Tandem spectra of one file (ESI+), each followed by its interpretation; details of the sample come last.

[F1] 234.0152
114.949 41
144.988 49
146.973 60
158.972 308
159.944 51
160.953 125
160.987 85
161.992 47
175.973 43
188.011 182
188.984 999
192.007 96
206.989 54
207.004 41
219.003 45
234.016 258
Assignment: Likely inorganic or metal-containing ion. (p = 0.80). RT = 13.0 min

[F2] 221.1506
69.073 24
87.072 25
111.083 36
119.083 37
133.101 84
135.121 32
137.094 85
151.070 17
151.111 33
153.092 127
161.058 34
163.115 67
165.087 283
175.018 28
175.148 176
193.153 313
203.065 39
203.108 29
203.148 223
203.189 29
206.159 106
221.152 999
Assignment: The ion is C14H21O2+. This scan alone may not settle the call. RT = 13.1 min

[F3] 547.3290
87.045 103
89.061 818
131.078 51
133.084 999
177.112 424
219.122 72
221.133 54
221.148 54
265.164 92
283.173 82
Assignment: The ion is C24H51O13+. Class: Organooxygen compounds. (p = 0.99). RT = 13.1 min.
Peak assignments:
- m/z 87.045 C4H7O2+
- m/z 89.061 C4H9O2+
- m/z 177.112 C8H17O4+
- m/z 219.122 C10H19O5+
- m/z 221.133 C17H17+
- m/z 265.164 C12H25O6+
- m/z 283.173 C12H27O7+

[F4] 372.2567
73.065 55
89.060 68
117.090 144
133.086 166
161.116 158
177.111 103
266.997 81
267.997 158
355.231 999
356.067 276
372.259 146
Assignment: Losses from the precursor: NH3 to 355.231. By mass alone: 89.060 C4H9O2+, 73.065 C4H9O+. RT = 13.2 min

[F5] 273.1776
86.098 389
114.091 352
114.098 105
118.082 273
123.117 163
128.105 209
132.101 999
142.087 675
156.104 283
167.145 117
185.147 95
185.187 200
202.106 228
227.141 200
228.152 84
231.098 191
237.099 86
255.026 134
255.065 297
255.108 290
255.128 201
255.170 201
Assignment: Losses from the precursor: H2O to 255.170. RT = 13.3 min

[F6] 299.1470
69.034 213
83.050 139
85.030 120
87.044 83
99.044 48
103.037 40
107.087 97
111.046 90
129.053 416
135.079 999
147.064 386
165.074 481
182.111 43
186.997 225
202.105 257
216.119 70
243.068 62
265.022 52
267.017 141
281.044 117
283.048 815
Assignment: The ion is C15H23O6+. This scan alone may not settle the call. RT = 13.6 min

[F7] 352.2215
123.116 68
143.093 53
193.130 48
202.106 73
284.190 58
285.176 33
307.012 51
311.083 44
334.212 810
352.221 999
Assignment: Losses from the precursor: H2O to 334.212. Ranked ion formulas (unconfirmed): C16H35NO5P+ (score 0.57, explains 55%); C18H30N3O4+ (score 0.42, explains 61%). Top candidate: [M+H]+ of C16H34NO5P. Under C16H35NO5P+: fragment formulas: 334.212 C16H33NO4P+, 123.116 C9H15+. RT = 13.2 min

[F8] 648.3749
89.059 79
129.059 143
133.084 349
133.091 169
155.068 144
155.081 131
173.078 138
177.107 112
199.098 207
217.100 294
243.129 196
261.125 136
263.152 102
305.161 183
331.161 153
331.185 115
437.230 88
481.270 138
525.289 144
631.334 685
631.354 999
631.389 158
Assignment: The ion is C28H58NO15+. This scan alone may not settle the call. Some main peaks are unassigned, so the spectrum may be mixed. RT = 13.3 min

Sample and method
Organism: Aspergillus sydowii
Instrument: TripleTOF 5600
Sample metadata: strain: EXF-12860; material: culture supernatant; time: 4 days; method: TripleTOF 5600+ positive, Phenyl-Hexyl nanoLC; treatment: 5.13 M NaCl
Data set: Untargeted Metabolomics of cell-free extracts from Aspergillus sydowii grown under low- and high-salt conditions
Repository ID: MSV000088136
